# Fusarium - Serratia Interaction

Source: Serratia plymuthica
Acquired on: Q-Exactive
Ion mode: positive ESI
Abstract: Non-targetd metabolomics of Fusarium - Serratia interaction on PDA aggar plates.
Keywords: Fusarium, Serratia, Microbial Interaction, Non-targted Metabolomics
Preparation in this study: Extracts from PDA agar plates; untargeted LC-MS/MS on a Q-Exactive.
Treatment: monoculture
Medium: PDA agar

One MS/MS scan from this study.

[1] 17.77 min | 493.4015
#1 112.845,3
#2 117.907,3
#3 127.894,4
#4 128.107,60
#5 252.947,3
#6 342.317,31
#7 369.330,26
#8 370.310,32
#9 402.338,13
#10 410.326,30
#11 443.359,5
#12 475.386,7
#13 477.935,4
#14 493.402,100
Precursor loses C3H9NO2 to 402.338. Low-mass fragments fit 128.107 C7H14NO+. Formula candidates: C29H53N2O4+, score 0.23.
